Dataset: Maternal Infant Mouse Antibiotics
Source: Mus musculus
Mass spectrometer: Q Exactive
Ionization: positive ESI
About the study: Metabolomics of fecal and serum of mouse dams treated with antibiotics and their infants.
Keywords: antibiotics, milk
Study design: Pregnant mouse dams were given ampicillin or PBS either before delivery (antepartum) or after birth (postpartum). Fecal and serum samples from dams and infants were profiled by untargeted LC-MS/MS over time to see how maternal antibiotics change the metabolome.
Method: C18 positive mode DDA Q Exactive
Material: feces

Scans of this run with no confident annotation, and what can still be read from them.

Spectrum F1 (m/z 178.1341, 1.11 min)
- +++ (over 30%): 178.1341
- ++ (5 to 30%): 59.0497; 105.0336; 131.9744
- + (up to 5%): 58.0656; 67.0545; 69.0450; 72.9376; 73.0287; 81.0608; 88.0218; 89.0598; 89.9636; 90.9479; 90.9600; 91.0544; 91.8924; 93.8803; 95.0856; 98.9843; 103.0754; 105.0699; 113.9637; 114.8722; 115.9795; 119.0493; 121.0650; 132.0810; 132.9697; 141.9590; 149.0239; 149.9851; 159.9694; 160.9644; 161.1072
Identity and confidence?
Tentative composition C10H16N3+. This ion alone may not settle the call.

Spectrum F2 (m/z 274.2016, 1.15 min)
- +++ (over 30%): 274.2017 [C14H28NO4+ precursor]
- ++ (5 to 30%): 70.0655 [C4H8N+]; 116.0708 [C5H10NO2+]; 121.0650 [C8H9O+]; 126.0222; 149.0601 [C9H9O2+]; 194.1902 [C13H24N+]; 196.1698 [C12H22NO+]; 216.1236 [C10H18NO4+]; 256.1912 [C14H26NO3+]
- + (up to 5%): 67.9057; 72.0810 [C4H10N+]; 86.0967 [C5H12N+]; 95.0492 [C6H7O+]; 101.0369; 105.0699 [C8H9+]; 107.0494 [C7H7O+]; 107.1375; 108.0114; 111.0443 [C6H7O2+]; 116.1072 [C6H14NO+]; 122.0682; 127.0254; 145.1376; 150.0634; 193.0865; 214.1800 [C12H24NO2+]; 225.8602; 230.9012; 232.9222; 257.1946; 271.7482
Identity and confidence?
Likely formula C14H27NO4 ([M+H]+, ion C14H28NO4+).
Structure candidates for C14H27NO4 [M+H]+, most likely first: CC1NC(CCCCCC(O)CC(=O)O)CCC1O (in silico): 0.12; CCCC(O)CC1CCCC(CC(O)CC(=O)O)N1 (in silico): 0.03; not listed: 0.85

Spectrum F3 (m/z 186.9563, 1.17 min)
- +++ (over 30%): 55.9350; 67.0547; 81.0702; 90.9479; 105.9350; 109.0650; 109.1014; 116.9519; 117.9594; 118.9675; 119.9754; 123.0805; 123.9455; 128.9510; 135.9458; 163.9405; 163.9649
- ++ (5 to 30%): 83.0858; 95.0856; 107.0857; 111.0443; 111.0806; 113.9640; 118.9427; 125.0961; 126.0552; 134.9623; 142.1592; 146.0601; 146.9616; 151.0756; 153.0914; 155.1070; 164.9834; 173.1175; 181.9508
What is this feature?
Likely inorganic or metal-containing ion.

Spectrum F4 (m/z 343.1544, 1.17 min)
- +++ (over 30%): 105.0337 [C7H5O+]; 163.0756 [C10H11O2+]
- ++ (5 to 30%): 164.0790
- + (up to 5%): 106.0370
Best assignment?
[M+H]+ of C20H22O5; best candidate, uncertain: Di(propylene glycol) dibenzoate, CC(COCC(C)OC(=O)c1ccccc1)OC(=O)c1ccccc1. Likely class: Benzene and substituted derivatives.
Structure candidates for C20H22O5 [M+H]+, most likely first: Di(propylene glycol) dibenzoate, CC(COCC(C)OC(=O)c1ccccc1)OC(=O)c1ccccc1: 0.61; 2-(2-benzoyloxypropoxy)propyl benzoate, CC(COC(=O)c1ccccc1)OCC(C)OC(=O)c1ccccc1: 0.11; 3-(3-benzoyloxypropoxy)propyl benzoate, O=C(OCCCOCCCOC(=O)c1ccccc1)c1ccccc1: 0.10; 2-(1-benzoyloxypropan-2-yloxy)propyl benzoate, CC(COC(=O)c1ccccc1)OC(C)COC(=O)c1ccccc1: 0.09; not listed: 0.09

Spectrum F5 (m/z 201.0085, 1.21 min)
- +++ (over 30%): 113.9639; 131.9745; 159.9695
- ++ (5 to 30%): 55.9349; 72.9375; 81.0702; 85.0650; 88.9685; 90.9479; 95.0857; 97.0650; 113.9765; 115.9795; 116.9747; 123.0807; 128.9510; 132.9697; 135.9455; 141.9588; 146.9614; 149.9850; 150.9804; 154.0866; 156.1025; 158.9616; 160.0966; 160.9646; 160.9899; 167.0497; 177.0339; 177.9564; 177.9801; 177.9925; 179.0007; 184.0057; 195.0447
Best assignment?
Likely inorganic or metal-containing ion.

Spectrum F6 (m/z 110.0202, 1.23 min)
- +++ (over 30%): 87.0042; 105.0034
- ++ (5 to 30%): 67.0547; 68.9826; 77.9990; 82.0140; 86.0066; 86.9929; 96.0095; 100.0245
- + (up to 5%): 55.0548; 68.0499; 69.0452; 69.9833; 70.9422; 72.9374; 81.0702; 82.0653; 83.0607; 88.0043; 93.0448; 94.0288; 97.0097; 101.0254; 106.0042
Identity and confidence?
Probably not a sample metabolite as such: magnesium adduct ion, MgC2H4N3O+.

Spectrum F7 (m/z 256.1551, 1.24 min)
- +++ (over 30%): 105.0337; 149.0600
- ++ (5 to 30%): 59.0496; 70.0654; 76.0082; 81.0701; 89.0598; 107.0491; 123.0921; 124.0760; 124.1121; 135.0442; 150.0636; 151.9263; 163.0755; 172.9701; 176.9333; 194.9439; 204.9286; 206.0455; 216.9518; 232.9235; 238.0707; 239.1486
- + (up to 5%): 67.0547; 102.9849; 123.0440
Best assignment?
Likely formula C13H18O4 ([M+NH4]+, ion C13H22NO4+). Some main peaks are unassigned, so the spectrum may be mixed.

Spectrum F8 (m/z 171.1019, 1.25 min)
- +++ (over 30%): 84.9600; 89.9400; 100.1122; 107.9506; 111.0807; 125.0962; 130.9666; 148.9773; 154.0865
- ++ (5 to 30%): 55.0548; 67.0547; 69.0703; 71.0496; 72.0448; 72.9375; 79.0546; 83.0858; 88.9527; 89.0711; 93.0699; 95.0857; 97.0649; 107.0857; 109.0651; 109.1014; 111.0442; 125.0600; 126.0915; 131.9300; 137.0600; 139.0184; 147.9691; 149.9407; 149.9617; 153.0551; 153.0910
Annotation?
Likely formula C9H14O3 ([M+H]+, ion C9H15O3+). Some main peaks are unassigned, so the spectrum may be mixed.

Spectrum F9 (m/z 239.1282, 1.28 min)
- +++ (over 30%): 59.0497 [C3H7O+]; 105.0337 [C7H5O+]; 149.0599 [C9H9O2+]; 163.0755 [C10H11O2+]
- ++ (5 to 30%): 89.0597 [C4H9O2+]; 101.0599 [C5H9O2+]; 106.0371; 134.0964; 150.0631; 164.0791
- + (up to 5%): 60.0813; 73.0287 [C3H5O2+]; 81.0702; 91.8926; 109.0648; 133.0861; 135.0441; 137.0600; 151.0871; 156.8200; 175.1232; 180.0656; 181.0500; 193.9297; 221.1398; 222.1122
Annotation?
Likely formula C13H18O4 ([M+H]+, ion C13H19O4+).

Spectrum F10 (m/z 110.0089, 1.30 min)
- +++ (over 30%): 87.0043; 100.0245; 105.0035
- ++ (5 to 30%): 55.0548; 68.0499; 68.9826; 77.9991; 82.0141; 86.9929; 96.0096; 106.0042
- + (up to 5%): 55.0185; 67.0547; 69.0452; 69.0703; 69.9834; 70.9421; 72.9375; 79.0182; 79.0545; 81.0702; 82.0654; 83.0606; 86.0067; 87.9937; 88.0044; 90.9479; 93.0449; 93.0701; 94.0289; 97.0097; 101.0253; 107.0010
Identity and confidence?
Probably not a sample metabolite as such: magnesium adduct ion, MgC3H4NO2+.

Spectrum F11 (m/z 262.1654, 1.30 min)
- +++ (over 30%): 70.0656 [C4H8N+]; 86.0967 [C5H12N+]
- ++ (5 to 30%): 60.0449 [C2H6NO+]; 61.0286 [C2H5O2+]; 81.0700 [C6H9+]; 84.0810 [C5H10N+]; 85.1006 [C6H13+]; 93.0171; 107.0855 [C8H11+]; 116.1408; 121.1015; 128.0703 [C6H10NO2+]; 135.0809 [C9H11O+]; 150.0587; 151.0755 [C9H11O2+]; 162.0551; 188.0708; 202.0864
Annotation?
Likely formula C12H23NO5 ([M+H]+, ion C12H24NO5+). Likely class: Carboxylic acids and derivatives. This scan alone may not settle the call.
Structure candidates for C12H23NO5 [M+H]+, most likely first: CC(C)CC(NC(=O)C(O)C(C)(C)CO)C(=O)O: 0.11; CCC(C)C(NC(=O)C(O)C(C)(C)CO)C(=O)O (in silico): 0.04; not listed: 0.85

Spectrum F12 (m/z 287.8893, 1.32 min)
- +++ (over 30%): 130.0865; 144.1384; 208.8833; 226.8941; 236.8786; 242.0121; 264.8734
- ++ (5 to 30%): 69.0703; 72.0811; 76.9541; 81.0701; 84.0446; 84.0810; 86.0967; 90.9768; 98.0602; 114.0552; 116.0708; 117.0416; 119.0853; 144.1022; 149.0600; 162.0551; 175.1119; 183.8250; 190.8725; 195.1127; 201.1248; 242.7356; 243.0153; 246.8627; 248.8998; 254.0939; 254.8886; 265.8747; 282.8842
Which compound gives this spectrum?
Likely inorganic or metal-containing ion.

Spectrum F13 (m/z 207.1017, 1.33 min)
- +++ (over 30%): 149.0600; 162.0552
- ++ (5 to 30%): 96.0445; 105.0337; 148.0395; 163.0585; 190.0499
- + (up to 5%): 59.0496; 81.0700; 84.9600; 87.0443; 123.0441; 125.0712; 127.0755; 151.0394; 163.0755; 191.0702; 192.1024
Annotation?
Likely formula C12H14O3 ([M+H]+, ion C12H15O3+). Some main peaks are unassigned, so the spectrum may be mixed.

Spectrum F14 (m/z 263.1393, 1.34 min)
- +++ (over 30%): 70.0655 [C4H8N+]
- ++ (5 to 30%): 86.0966 [C5H12N+]; 122.0715; 223.0295; 263.1393 [C14H19N2O3+ precursor]
- + (up to 5%): 123.0808; 135.0805; 160.0762; 202.0863 [C12H12NO2+]; 208.8837; 221.0140
Annotation?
Tentatively Prolylyphenylalanine, O=C(O)C(Cc1ccccc1)NC(=O)C1CCCN1 or a related isomer (C14H18N2O3, [M+H]+). Likely class: Carboxylic acids and derivatives.
Structure candidates for C14H18N2O3 [M+H]+, most likely first: Prolylyphenylalanine, O=C(O)C(Cc1ccccc1)NC(=O)C1CCCN1: 0.69; not listed: 0.31

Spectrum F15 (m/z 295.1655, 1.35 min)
- +++ (over 30%): 86.0966 [C5H12N+]
- ++ (5 to 30%): 69.0339 [C4H5O+]; 72.0812 [C4H10N+]; 85.0286 [C4H5O2+]; 100.0758 [C5H10NO+]; 107.0493 [C7H7O+]; 130.1229 [C7H16NO+]; 136.0760 [C8H10NO+]; 162.0553 [C9H8NO2+]; 182.0815 [C9H12NO3+]; 220.1335 [C13H18NO2+]; 232.9230; 261.0972; 267.8832; 278.1754
- + (up to 5%): 59.0496; 62.9671; 70.0655; 78.0470; 87.0443; 87.1000; 110.9624; 120.0808; 136.0393; 159.0655 [C7H11O4+]; 165.0553; 166.0867 [C9H12NO2+]; 193.8772; 206.0458; 218.1179; 250.9345; 279.1790; 285.8941; 295.1662 [C15H23N2O4+ precursor]
Annotation?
Likely H-Leu-Tyr-OH, CC(C)CC(N)C(=O)NC(Cc1ccc(O)cc1)C(=O)O or a close isomer (C15H22N2O4, [M+H]+). Likely class: Carboxylic acids and derivatives.
Structure candidates for C15H22N2O4 [M+H]+, most likely first: H-Leu-Tyr-OH, CC(C)CC(N)C(=O)NC(Cc1ccc(O)cc1)C(=O)O: 0.18; Ile-Tyr, CCC(C)C(N)C(=O)NC(Cc1ccc(O)cc1)C(=O)O: 0.08; not listed: 0.74

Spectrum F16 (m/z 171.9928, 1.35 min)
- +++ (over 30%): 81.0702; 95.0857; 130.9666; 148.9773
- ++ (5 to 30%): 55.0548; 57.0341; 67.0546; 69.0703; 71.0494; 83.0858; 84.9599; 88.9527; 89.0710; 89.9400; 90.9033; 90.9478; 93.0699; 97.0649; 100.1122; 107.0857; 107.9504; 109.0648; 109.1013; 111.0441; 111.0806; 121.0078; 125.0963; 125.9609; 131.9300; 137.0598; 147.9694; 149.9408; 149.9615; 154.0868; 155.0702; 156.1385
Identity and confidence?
Probably not a sample metabolite as such: iron adduct ion, FeC4H8N2O2+.
